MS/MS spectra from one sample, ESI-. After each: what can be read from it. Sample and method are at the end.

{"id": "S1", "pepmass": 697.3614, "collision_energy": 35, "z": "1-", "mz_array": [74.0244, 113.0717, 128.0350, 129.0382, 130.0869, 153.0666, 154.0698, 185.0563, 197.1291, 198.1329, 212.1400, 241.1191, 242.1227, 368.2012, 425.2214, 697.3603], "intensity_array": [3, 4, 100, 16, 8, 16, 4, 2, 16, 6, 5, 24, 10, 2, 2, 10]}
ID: C31H50N7O11-; most likely C31H51N7O11 as [M-H]-. No structure assigned. Class: Polypeptides. The selected precursor is its M+1 isotope peak. (p = 0.88). Elutes at 7.3 min.

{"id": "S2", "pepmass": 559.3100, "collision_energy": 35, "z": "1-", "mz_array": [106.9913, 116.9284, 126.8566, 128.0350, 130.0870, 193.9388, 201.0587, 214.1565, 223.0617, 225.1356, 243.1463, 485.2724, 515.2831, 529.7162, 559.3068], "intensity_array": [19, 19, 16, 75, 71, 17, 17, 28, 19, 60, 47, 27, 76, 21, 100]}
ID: No confident formula. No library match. Elutes at 7.3 min.

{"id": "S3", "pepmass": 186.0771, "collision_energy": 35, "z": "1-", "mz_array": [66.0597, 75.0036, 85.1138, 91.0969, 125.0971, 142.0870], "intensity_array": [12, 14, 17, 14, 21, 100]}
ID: C8H12NO4-; most likely C8H13NO4 as [M-H]-. No structure assigned. (p = 0.85). Elutes at 7.4 min.
Annotated peaks: m/z 142.0870 C7H12NO2-

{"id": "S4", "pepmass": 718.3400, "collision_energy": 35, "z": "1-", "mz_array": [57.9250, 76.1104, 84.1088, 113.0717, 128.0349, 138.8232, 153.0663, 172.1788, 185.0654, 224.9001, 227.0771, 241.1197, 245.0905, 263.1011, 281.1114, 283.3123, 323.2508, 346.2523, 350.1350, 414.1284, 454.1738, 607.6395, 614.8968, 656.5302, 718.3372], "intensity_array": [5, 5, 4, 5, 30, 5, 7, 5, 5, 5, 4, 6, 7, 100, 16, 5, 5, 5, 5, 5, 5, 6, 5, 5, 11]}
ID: C31H49N7NaO11-; most likely C31H51N7O11 as [M+Na-2H]-. No structure assigned. Another ion of the same compound would help confirm this. (p = 0.86). Elutes at 7.4 min.
Annotated peaks: m/z 113.0717 C5H9N2O- | m/z 128.0349 C5H6NO3- | m/z 153.0663 C7H9N2O2- | m/z 227.0771 C7H15O8- | m/z 245.0905 C11H14N2NaO3- | m/z 281.1114 C11H18N2NaO5- | m/z 346.2523 C25H32N- | m/z 350.1350 C16H20N3O6- | m/z 718.3372 C31H49N7NaO11- precursor

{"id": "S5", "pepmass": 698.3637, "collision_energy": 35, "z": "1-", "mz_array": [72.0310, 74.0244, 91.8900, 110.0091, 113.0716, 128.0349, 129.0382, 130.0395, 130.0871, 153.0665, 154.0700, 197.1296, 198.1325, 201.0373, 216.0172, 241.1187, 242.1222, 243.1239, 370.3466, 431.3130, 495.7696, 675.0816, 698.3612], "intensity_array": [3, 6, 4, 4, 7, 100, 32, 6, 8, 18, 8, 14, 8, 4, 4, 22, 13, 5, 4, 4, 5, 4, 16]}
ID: No confident formula. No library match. Elutes at 7.4 min.

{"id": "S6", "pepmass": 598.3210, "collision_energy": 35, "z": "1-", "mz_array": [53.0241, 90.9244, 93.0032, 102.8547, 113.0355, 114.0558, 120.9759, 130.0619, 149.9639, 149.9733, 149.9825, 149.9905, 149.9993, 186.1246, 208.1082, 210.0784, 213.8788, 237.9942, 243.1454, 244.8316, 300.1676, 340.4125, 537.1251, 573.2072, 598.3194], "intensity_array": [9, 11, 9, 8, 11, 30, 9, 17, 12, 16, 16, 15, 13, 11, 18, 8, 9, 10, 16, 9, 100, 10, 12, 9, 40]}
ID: No confident formula. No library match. Elutes at 7.4 min.

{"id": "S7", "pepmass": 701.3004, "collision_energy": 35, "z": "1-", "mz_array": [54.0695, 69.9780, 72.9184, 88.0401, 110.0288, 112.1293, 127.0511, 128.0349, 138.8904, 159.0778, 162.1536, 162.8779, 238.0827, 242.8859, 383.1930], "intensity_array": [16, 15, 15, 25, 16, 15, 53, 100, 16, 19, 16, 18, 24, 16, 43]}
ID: No confident formula. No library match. Elutes at 7.4 min.

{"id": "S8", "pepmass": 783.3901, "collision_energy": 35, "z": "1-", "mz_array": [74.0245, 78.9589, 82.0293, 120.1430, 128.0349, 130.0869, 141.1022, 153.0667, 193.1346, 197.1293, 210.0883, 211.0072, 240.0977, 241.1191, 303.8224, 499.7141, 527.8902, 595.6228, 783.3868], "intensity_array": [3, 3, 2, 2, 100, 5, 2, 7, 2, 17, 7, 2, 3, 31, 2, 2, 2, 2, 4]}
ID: No confident formula. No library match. Elutes at 7.4 min.

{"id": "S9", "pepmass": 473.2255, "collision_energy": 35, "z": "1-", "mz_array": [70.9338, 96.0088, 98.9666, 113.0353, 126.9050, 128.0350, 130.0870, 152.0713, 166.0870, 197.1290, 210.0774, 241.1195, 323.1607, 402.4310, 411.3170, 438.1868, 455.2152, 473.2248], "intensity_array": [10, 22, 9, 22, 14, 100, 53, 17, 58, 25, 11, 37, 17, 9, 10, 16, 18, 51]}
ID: C20H33N4O9-; most likely C20H34N4O9 as [M-H]-. No structure assigned. Class: Polypeptides. (p = 0.87). Elutes at 7.5 min.
Annotated peaks: m/z 96.0088 C4H2NO2- | m/z 113.0353 C4H5N2O2- | m/z 128.0350 C5H6NO3- | m/z 130.0870 C6H12NO2- | m/z 152.0713 C8H10NO2- | m/z 166.0870 C9H12NO2- | m/z 197.1290 C10H17N2O2- | m/z 210.0774 C10H12NO4- | m/z 241.1195 C11H17N2O4- | m/z 323.1607 C16H23N2O5- | m/z 438.1868 C20H28N3O8- | m/z 473.2248 C20H33N4O9- precursor

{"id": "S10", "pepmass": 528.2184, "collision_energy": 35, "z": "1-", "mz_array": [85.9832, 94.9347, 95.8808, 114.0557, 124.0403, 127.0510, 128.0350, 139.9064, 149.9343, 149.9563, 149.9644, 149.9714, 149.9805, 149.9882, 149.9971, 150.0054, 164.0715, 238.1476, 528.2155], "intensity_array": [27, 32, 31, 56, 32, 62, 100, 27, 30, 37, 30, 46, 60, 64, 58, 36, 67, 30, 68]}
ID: Tentative composition C26H31N4O8-. The selected precursor is its M+1 isotope peak. Elutes at 7.6 min.

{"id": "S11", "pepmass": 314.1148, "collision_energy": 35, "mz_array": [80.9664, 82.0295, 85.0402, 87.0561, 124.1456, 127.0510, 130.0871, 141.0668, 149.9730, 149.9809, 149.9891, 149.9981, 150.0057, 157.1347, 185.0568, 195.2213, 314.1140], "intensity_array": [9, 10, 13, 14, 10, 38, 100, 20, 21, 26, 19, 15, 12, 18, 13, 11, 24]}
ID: Tentative formulas, best first: C16H16N3O4-, score 0.74. Top candidate: [M-H]- of C16H17N3O4. Under C16H16N3O4-: assigned ions: 185.0568 C7H9N2O4-, 141.0668 C6H9N2O2-, 127.0510 C5H7N2O2-, 87.0561 C3H7N2O-, 85.0402 C3H5N2O-, 82.0295 C4H4NO-. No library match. Elutes at 7.6 min.

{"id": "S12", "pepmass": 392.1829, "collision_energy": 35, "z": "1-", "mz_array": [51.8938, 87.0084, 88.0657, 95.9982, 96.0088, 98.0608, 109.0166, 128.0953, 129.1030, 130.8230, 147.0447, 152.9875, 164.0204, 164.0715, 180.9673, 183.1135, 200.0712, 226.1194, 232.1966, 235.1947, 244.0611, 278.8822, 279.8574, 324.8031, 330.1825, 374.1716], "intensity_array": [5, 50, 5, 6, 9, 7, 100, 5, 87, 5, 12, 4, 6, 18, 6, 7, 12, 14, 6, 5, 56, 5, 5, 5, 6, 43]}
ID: Tentatively Asp-Leu-Phe, CC(C)CC(NC(=O)C(N)CC(=O)O)C(=O)NC(Cc1ccccc1)C(=O)O or a related isomer (C19H27N3O6, [M-H]-). (p = 0.52). Elutes at 7.7 min.
Annotated peaks: m/z 87.0084 C3H3O3- | m/z 96.0088 C4H2NO2- | m/z 98.0608 C5H8NO- | m/z 109.0166 C5H3NO2-• | m/z 129.1030 C6H13N2O- | m/z 147.0447 C9H7O2- | m/z 164.0204 C4H6NO6- | m/z 164.0715 C9H10NO2- | m/z 183.1135 C9H15N2O2- | m/z 200.0712 C12H10NO2- | m/z 226.1194 C10H16N3O3- | m/z 244.0611 C13H10NO4- | m/z 330.1825 C18H24N3O3- | m/z 374.1716 C19H24N3O5-

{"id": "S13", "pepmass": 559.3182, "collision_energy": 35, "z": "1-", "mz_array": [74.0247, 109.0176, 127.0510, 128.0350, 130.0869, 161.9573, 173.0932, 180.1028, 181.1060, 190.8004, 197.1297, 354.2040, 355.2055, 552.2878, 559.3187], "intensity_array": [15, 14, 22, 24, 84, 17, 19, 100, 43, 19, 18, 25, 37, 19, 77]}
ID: No confident formula. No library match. Elutes at 7.8 min.

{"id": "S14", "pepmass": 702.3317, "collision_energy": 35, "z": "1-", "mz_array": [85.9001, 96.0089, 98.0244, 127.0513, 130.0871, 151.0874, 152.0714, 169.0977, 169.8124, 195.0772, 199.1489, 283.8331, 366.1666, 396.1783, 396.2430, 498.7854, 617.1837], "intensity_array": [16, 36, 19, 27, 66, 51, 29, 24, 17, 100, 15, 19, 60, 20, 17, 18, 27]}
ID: No confident formula. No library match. Elutes at 7.9 min.

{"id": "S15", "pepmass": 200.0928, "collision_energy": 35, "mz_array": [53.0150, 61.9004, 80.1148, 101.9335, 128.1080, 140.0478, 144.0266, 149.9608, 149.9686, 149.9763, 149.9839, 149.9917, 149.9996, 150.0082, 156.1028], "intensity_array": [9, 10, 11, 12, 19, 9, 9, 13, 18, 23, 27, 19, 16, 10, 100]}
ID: Tentative composition C9H14NO4-. A better scan would help confirm this. Much of the strong signal is not assigned to this ion. Elutes at 8.1 min.

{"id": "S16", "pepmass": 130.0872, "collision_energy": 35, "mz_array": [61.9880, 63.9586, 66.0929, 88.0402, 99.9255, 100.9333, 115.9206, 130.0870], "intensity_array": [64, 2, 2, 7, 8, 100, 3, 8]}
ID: Tentative composition C6H12NO2-. May be an in-source fragment. Much of the strong signal is not assigned to this ion. The spectrum may be mixed. Elutes at 8.1 min.

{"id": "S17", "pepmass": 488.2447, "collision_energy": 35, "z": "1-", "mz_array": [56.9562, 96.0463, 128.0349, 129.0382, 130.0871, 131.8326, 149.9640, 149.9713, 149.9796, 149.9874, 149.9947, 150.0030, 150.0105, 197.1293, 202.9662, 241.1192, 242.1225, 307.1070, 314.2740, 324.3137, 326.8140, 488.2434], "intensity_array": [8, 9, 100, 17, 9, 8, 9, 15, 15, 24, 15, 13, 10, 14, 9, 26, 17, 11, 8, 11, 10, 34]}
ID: C21H35N4O9-; most likely C21H36N4O9 as [M-H]-. No structure assigned. The selected precursor is its M+1 isotope peak. (p = 0.89). Elutes at 8.2 min.

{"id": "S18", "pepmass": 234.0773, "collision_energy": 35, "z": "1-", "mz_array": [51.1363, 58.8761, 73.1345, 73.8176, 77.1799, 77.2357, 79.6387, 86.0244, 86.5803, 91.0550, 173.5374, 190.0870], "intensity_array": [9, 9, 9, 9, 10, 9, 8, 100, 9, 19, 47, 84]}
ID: C12H12NO4-; most likely C12H13NO4 as [M-H]-. No structure assigned. (p = 0.98). Elutes at 8.3 min.
Annotated peaks: m/z 86.0244 C3H4NO2- | m/z 91.0550 C7H7- | m/z 190.0870 C11H12NO2-
Ranked candidates for C12H13NO4 [M-H]-: 2-(2-oxopropanoylamino)-3-phenylpropanoic acid, CC(=O)C(=O)NC(Cc1ccccc1)C(=O)O 0.29 | 2-[[(2S)-oxirane-2-carbonyl]amino]-3-phenylpropanoic acid, O=C(O)C(Cc1ccccc1)NC(=O)C1CO1 0.05 | 2-(2-carboxyethylideneamino)-3-phenylpropanoic acid, O=C(O)CC=NC(Cc1ccccc1)C(=O)O 0.04 | not listed 0.62

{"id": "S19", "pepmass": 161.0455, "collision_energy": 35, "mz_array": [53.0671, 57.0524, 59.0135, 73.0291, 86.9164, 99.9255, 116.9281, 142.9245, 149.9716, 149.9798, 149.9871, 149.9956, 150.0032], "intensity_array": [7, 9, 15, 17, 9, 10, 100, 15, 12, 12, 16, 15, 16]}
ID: Likely inorganic or metal-containing ion. (p = 0.80) The spectrum may be mixed. Elutes at 8.8 min.

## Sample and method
Organism or sample type: Homo sapiens
Mass spectrometer: Thermo Fusion Tribrid Orbitrap
Sample metadata: material: colon biopsy; clinical group: ulcerative colitis; treatment: before FMT-AID; sample source: Biopsy; chromatography: Reversed phase; ACQUITY UPLC CSH C18 (100 x 1 mm, 1.7 um); factor: Pre-FMT
Data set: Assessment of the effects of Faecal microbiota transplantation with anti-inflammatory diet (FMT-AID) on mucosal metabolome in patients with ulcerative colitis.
